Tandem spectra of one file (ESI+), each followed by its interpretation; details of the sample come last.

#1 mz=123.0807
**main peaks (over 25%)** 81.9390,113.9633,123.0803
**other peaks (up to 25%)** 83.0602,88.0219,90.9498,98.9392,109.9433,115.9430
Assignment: Best ion formula, uncertain: C8H11O+. Eluted at 6.3 min.

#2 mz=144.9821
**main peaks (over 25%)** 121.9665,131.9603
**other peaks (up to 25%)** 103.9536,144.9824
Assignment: Likely inorganic or metal-containing ion. Eluted at 6.3 min.

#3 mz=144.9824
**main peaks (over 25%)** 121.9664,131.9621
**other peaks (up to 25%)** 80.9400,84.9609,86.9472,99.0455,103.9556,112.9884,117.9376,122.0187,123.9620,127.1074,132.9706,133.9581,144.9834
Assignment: Likely inorganic or metal-containing ion. This scan alone may not settle the call. Eluted at 6.3 min.

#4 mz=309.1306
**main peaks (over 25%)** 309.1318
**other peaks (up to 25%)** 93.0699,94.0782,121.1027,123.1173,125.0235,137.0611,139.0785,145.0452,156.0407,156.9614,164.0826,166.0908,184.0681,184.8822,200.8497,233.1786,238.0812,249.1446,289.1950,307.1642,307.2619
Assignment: Low-mass fragments fit 123.1173 C9H15+, 93.0699 C7H9+. Eluted at 6.3 min.

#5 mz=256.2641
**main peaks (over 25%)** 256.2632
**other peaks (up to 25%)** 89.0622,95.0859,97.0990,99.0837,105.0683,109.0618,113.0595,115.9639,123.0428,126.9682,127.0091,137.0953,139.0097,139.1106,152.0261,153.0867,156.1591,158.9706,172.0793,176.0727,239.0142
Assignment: Best ion formula, uncertain: C16H34NO+. This scan alone may not settle the call. Eluted at 6.4 min.

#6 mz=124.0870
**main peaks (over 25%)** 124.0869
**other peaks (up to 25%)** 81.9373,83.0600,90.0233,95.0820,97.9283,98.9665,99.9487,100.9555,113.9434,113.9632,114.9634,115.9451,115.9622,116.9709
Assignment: Best ion formula, uncertain: C6H10N3+. This scan alone may not settle the call. Eluted at 6.4 min.

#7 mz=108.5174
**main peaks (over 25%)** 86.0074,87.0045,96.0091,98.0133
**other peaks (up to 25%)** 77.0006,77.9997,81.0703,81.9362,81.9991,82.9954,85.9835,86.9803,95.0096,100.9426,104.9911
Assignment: Unknown. Eluted at 6.5 min.

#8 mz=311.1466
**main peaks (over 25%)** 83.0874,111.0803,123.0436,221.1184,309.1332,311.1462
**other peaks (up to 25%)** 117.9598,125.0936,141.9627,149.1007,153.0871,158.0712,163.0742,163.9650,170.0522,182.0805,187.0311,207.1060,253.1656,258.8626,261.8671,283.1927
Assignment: Low-mass fragments fit 158.0712 C9H8N3+. Eluted at 6.5 min.

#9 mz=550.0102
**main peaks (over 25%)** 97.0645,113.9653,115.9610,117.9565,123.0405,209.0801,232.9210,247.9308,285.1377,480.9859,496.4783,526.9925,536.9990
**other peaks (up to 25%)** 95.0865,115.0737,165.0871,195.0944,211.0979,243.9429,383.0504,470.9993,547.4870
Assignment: Low-mass fragments fit 95.0865 C7H11+. Eluted at 6.6 min.

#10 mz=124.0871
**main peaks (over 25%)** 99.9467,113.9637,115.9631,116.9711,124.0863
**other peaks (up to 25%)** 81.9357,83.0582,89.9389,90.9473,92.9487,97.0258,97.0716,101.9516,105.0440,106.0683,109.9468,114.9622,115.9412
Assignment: Best ion formula, uncertain: C6H10N3+. This scan alone may not settle the call. Eluted at 6.6 min.

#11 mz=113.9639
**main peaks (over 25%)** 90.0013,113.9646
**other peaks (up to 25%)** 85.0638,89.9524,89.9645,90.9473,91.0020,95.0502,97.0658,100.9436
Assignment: No confident match or formula. Eluted at 6.6 min.

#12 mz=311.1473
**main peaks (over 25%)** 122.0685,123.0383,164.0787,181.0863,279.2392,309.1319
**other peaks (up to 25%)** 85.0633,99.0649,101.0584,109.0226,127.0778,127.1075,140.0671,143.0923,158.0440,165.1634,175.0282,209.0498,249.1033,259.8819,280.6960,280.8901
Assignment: Low-mass fragments fit 165.1634 C12H21+, 143.0923 C5H11N4O+. Eluted at 6.6 min.

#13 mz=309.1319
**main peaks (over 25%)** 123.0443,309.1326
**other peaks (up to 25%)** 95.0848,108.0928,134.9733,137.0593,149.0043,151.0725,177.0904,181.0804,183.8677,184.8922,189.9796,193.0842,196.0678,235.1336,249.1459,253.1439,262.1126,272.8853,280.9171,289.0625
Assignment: Precursor loses C5H8O4 to 177.0904. Eluted at 6.7 min.

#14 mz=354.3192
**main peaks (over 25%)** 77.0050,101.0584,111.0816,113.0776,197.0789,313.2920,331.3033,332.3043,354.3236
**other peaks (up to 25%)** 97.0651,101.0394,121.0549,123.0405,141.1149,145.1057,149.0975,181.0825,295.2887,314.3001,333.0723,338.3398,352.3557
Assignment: Low-mass fragments fit 111.0816 C7H11O+, 101.0394 C8H5+. Eluted at 6.7 min.

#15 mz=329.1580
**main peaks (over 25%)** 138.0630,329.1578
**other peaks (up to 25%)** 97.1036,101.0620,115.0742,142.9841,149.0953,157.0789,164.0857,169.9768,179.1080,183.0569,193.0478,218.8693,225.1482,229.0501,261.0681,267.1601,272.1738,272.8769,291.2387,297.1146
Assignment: Precursor loses C6H12O6 to 149.0953. Eluted at 6.8 min.

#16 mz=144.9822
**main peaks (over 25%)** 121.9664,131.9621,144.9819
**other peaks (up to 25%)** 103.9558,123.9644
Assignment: Likely inorganic or metal-containing ion. Eluted at 6.9 min.

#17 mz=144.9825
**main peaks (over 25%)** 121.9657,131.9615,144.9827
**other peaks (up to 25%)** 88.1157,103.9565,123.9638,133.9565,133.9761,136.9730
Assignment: Likely inorganic or metal-containing ion. Eluted at 6.9 min.

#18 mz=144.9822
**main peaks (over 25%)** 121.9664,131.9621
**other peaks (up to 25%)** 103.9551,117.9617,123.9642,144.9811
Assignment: Likely inorganic or metal-containing ion. Eluted at 6.9 min.

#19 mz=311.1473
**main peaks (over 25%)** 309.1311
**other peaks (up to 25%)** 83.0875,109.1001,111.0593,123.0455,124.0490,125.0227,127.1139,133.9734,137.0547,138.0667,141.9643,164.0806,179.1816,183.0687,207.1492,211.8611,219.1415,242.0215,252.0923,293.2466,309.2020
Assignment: Unassigned. Eluted at 6.9 min.

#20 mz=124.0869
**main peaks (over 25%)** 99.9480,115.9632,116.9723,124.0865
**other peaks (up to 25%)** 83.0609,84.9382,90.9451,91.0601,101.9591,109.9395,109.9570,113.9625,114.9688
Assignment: The ion is C6H10N3+. This scan alone may not settle the call. Eluted at 6.9 min.

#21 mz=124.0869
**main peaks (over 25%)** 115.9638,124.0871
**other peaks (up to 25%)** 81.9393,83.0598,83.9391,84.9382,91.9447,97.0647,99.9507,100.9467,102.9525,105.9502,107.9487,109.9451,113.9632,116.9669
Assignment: The ion is C6H10N3+. This scan alone may not settle the call. Eluted at 7.0 min.

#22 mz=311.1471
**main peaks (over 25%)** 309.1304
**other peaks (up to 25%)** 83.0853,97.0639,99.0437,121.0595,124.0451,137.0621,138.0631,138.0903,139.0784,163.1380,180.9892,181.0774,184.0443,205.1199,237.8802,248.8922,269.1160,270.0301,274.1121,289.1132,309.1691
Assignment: Best ion formula, uncertain: C14H24NaO6+. This scan alone may not settle the call. Some main peaks are unassigned, so the spectrum may be mixed. Eluted at 7.0 min.

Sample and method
MS platform: maXis
Run type: blank
Method: maXis
Title: UCSF E lenta cultures of 30 isolates
Accession: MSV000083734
